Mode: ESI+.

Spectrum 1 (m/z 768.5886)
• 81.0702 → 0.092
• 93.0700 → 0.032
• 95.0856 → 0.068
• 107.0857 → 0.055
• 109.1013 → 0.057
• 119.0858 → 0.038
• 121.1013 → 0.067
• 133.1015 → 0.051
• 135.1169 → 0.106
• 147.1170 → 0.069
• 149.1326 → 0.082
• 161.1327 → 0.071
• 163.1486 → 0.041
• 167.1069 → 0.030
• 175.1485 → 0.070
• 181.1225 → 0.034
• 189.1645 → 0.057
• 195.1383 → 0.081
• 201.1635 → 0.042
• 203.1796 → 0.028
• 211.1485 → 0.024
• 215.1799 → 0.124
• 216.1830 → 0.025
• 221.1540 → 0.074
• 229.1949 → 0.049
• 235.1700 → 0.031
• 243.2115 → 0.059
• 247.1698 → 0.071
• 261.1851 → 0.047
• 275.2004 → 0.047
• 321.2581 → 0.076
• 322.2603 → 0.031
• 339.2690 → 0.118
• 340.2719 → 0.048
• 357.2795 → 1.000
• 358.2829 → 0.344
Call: Best ion formula, uncertain: C48H79O7+. What was isolated is the M+1 isotope of that ion. tR 5.7 min.

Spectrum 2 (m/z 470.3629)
• 64.0609 → 0.066
• 67.0543 → 0.062 "C5H7+"
• 86.0966 → 1.000 "C5H12N+"
• 95.0857 → 0.096 "C7H11+"
• 107.0856 → 0.085 "C8H11+"
• 119.0858 → 0.112 "C9H11+"
• 121.1012 → 0.122 "C9H13+"
• 132.1021 → 0.816 "C6H14NO2+"
• 133.1008 → 0.068 "C10H13+"
• 135.1166 → 0.101 "C10H15+"
• 159.1169 → 0.141 "C12H15+"
• 210.1638 → 0.089
• 211.1490 → 0.091 "C16H19+"
• 214.1465 → 0.071
• 215.1791 → 0.156 "C16H23+"
• 229.1596 → 0.132 "C16H21O+"
• 275.9511 → 0.067
• 310.6970 → 0.073
• 321.2597 → 0.104
• 339.2682 → 0.386 "C24H35O+"
• 411.1989 → 0.372
• 429.2096 → 0.673
• 430.2140 → 0.089
• 470.3589 → 0.471 "C30H48NO3+ (precursor)"
Call: Tentatively leucinodeoxycholic acid, CC(C)CC(NC(=O)CCC(C)C1CCC2C3CCC4CC(O)CCC4(C)C3CC(O)C12C)C(=O)O or a related isomer (C30H51NO5, [M+H-2H2O]+). Class: Steroids and steroid derivatives. tR 5.9 min.
Structure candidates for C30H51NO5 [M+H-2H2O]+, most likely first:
- leucinodeoxycholic acid, CC(C)CC(NC(=O)CCC(C)C1CCC2C3CCC4CC(O)CCC4(C)C3CC(O)C12C)C(=O)O 0.67
- none of these 0.33

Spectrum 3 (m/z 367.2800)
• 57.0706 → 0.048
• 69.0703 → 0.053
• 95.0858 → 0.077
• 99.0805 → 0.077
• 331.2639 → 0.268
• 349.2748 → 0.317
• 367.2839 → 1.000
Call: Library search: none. No confident formula. Small ions: 99.0805 C6H11O+, 95.0858 C7H11+, 69.0703 C5H9+, 57.0706 C4H9+. tR 6.3 min.

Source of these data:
Source: Mus musculus
MS platform: Q Exactive
Preparation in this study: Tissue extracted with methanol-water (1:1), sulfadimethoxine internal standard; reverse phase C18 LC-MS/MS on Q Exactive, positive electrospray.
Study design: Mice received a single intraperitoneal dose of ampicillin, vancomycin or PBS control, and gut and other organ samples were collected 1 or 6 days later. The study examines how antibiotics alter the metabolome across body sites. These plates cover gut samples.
Extract: methanol-water (1:1)
Method: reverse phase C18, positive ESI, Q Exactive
Study: ABX 3D Mouse Plates 1-16
Accession: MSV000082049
